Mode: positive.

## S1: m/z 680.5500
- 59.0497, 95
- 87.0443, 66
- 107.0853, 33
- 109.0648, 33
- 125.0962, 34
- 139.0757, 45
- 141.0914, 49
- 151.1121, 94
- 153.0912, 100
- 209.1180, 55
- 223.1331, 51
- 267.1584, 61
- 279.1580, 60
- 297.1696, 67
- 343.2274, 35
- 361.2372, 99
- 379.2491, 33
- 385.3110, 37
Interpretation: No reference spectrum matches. Formula: undetermined. Low-mass fragments fit 151.1121 C10H15O+, 141.0914 C8H13O2+, 107.0853 C8H11+, 87.0443 C4H7O2+, 59.0497 C3H7O+. Elutes at 421 s.

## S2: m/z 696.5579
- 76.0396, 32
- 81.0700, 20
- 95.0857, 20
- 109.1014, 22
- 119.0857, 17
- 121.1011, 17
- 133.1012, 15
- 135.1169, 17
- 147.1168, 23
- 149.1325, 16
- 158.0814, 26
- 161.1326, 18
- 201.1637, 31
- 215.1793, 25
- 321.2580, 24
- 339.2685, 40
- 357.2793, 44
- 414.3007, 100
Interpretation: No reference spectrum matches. Formula candidates: C44H74NO5+, score 0.27. Low-mass fragments fit 161.1326 C12H17+, 149.1325 C11H17+, 147.1168 C11H15+, 119.0857 C9H11+, 109.1014 C8H13+, 95.0857 C7H11+, 81.0700 C6H9+, 76.0396 C2H6NO2+. Elutes at 416 s.

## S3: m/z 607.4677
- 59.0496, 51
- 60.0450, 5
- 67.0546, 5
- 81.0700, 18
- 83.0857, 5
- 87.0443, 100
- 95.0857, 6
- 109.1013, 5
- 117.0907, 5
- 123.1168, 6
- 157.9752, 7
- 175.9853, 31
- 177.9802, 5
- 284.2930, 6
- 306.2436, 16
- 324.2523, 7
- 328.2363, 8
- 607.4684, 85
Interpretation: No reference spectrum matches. Formula: undetermined. Low-mass fragments fit 123.1168 C9H15+, 95.0857 C7H11+, 87.0443 C4H7O2+, 81.0700 C6H9+, 67.0546 C5H7+, 59.0496 C3H7O+. Elutes at 419 s.

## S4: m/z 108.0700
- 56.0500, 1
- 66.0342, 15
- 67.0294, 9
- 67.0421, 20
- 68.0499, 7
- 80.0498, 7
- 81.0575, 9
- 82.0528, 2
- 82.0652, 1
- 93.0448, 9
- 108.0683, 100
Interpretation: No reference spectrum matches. Formula: undetermined. Low-mass fragments fit 93.0448 C5H5N2+, 80.0498 C5H6N+, 68.0499 C4H6N+, 67.0294 C3H3N2+, 66.0342 C4H4N+. Elutes at 418 s.

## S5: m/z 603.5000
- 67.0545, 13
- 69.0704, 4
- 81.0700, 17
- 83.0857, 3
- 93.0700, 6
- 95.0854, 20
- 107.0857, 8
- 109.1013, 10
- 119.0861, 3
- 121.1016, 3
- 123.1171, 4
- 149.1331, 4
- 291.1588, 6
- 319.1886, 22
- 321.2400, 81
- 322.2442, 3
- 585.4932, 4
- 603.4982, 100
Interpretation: Ion formula probably C38H67O5+. This scan alone may not settle the call. Estimated probability 0.65. Elutes at 419 s.
Peaks: 603.4982 = precursor | 319.1886 = C19H27O4+ | 291.1588 = C17H23O4+ | 149.1331 = C11H17+ | 123.1171 = C9H15+ | 109.1013 = C8H13+ | 107.0857 = C8H11+ | 95.0854 = C7H11+ | 93.0700 = C7H9+ | 81.0700 = C6H9+ | 69.0704 = C5H9+ | 67.0545 = C5H7+

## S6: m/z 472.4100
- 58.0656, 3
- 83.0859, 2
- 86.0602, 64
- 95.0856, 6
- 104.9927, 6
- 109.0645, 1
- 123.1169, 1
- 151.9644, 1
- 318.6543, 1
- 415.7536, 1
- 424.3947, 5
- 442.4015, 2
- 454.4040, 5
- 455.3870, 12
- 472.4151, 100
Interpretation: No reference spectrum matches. Formula candidates: C26H54N3O4+, score 0.67. If C26H54N3O4+: peaks explained: 455.3870 C26H51N2O4+, 95.0856 C7H11+, 86.0602 C4H8NO+, 58.0656 C3H8N+. Elutes at 420 s.

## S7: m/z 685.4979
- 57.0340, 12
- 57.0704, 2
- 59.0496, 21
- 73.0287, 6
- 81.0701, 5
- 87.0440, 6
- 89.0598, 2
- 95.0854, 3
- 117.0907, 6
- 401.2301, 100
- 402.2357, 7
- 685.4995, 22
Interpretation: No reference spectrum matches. Formula candidates: C37H69N2O9+, score 0.08. Low-mass fragments fit 87.0440 C4H7O2+, 81.0701 C6H9+, 73.0287 C3H5O2+, 59.0496 C3H7O+, 57.0340 C3H5O+. Elutes at 420 s.

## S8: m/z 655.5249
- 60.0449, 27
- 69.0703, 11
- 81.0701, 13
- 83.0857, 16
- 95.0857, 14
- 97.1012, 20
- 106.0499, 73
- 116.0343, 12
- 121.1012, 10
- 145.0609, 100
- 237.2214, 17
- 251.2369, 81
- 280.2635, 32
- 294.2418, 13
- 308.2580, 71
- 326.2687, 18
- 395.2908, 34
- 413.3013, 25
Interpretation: C37H71N2O7+; most likely C37H70N2O7 as [M+H]+. No structure assigned. Estimated probability 0.99. Elutes at 423 s.
Structure candidates for C37H70N2O7 [M+H]+, most likely first: 30% CC(C)CCCCCCCCCCCC(=O)OC(CCCCCCCCCCCC(C)C)CC(=O)NCC(=O)NC(CO)C(=O)O | 3% NAGlySer 15:0/17:0, CCCCCCCCCCCCCCC(=O)OC(CCCCCCCC)CCCCCCCC(=O)NCC(=O)NC(CO)C(=O)O | 67% something else
Peaks: 413.3013 = C22H41N2O5+ | 395.2908 = C22H39N2O4+ | 326.2687 = C19H36NO3+ | 308.2580 = C19H34NO2+ | 294.2418 = C18H32NO2+ | 280.2635 = C18H34NO+ | 251.2369 = C17H31O+ | 237.2214 = C16H29O+ | 145.0609 = C5H9N2O3+ | 116.0343 = C4H6NO3+ | 106.0499 = C3H8NO3+ | 97.1012 = C7H13+ | 95.0857 = C7H11+ | 83.0857 = C6H11+ | 81.0701 = C6H9+ | 69.0703 = C5H9+ | 60.0449 = C2H6NO+

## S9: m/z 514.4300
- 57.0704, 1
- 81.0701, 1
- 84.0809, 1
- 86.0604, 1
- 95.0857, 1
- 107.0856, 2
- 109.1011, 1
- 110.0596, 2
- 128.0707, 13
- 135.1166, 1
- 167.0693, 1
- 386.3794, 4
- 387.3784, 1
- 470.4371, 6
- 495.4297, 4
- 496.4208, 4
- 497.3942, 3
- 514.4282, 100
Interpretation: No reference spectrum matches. Formula: undetermined. Losses from the precursor: H2O to 496.4208. Low-mass fragments fit 109.1011 C8H13+, 107.0856 C8H11+, 95.0857 C7H11+, 86.0604 C4H8NO+, 84.0809 C5H10N+, 81.0701 C6H9+, 57.0704 C4H9+. Elutes at 417 s.

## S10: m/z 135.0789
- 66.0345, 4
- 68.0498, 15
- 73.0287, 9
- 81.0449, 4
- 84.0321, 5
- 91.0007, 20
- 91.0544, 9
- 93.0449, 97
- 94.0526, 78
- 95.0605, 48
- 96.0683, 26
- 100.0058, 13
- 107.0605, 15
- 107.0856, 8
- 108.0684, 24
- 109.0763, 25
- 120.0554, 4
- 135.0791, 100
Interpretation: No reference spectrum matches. Formula: undetermined. Losses from the precursor: HCN to 108.0684. Low-mass fragments fit 107.0856 C8H11+, 107.0605 C6H7N2+, 95.0605 C5H7N2+, 93.0449 C5H5N2+, 91.0544 C7H7+, 68.0498 C4H6N+. Elutes at 419 s.

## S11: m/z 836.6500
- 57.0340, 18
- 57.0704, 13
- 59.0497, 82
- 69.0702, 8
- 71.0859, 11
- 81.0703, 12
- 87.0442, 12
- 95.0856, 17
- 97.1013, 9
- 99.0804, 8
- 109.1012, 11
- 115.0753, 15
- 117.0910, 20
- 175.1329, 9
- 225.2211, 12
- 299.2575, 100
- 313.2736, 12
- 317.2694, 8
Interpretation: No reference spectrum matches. Formula: undetermined. Low-mass fragments fit 109.1012 C8H13+, 97.1013 C7H13+, 95.0856 C7H11+, 87.0442 C4H7O2+, 81.0703 C6H9+, 71.0859 C5H11+, 69.0702 C5H9+, 59.0497 C3H7O+, 57.0704 C4H9+, 57.0340 C3H5O+. Elutes at 421 s.

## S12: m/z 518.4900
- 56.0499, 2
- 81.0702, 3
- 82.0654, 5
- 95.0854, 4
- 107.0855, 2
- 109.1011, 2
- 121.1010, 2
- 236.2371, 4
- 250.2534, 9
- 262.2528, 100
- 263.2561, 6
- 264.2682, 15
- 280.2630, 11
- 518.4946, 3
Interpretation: Tentatively the lipid Cer 34:2;O2 (C34H65NO3, [M+H-H2O]+). Estimated probability 0.58. Elutes at 420 s.
Peaks: 518.4946 = precursor | 280.2630 = C18H34NO+ | 264.2682 = C18H34N+ | 262.2528 = C18H32N+ | 250.2534 = C17H32N+ | 82.0654 = C5H8N+

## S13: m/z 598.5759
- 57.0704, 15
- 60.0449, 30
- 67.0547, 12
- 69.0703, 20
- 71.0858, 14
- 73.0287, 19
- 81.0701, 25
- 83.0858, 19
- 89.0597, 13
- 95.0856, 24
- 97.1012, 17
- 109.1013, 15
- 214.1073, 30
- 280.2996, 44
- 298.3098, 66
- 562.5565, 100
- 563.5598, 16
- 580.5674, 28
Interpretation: Tentatively the lipid Cer 37:0;O3 (C37H75NO4, [M+H]+). Estimated probability 0.54. Elutes at 416 s.
Peaks: 580.5674 = C37H74NO3+ loss of H2O | 562.5565 = C37H72NO2+ loss of 2 H2O | 298.3098 = C19H40NO+ | 280.2996 = C19H38N+ | 109.1013 = C8H13+ | 97.1012 = C7H13+ | 95.0856 = C7H11+ | 83.0858 = C6H11+ | 81.0701 = C6H9+ | 73.0287 = C3H5O2+ | 71.0858 = C5H11+ | 69.0703 = C5H9+ | 67.0547 = C5H7+ | 60.0449 = C2H6NO+ | 57.0704 = C4H9+

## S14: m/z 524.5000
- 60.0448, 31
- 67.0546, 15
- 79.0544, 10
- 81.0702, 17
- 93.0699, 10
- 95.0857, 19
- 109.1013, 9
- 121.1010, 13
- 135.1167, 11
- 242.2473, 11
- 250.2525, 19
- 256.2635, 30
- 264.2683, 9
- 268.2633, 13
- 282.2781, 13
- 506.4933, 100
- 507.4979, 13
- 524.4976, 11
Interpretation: Tentatively the lipid Cer 33:1;O2 (C33H65NO3, [M+H]+). This scan alone may not settle the call. Estimated probability 0.60. Elutes at 423 s.
Peaks: 506.4933 = C33H64NO2+ loss of H2O | 282.2781 = C18H36NO+ | 268.2633 = C17H34NO+ | 264.2683 = C18H34N+ | 256.2635 = C16H34NO+ | 250.2525 = C17H32N+ | 242.2473 = C15H32NO+ | 109.1013 = C8H13+ | 95.0857 = C7H11+ | 93.0699 = C7H9+ | 81.0702 = C6H9+ | 79.0544 = C6H7+ | 67.0546 = C5H7+ | 60.0448 = C2H6NO+

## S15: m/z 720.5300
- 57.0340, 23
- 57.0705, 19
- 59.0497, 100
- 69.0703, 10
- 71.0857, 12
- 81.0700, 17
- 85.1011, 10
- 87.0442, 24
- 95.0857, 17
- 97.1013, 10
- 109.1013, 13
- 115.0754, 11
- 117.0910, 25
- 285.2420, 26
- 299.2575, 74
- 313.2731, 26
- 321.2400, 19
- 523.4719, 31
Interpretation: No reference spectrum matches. Formula: undetermined. Low-mass fragments fit 109.1013 C8H13+, 97.1013 C7H13+, 95.0857 C7H11+, 87.0442 C4H7O2+, 85.1011 C6H13+, 81.0700 C6H9+, 71.0857 C5H11+, 69.0703 C5H9+, 59.0497 C3H7O+, 57.0705 C4H9+, 57.0340 C3H5O+. Elutes at 421 s.

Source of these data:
Sample origin: Homo sapiens
Instrument: Q Exactive
Preparation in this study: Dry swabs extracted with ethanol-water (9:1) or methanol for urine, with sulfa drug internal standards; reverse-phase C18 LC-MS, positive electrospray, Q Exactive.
Sample metadata: method: C18 positive ESI, Q Exactive; clinical group: healthy; extract: ethanol-water (9:1); material: feces
Study: Amerindians UrbanizationGradient
Keywords: feces, urine, skin, urban
MassIVE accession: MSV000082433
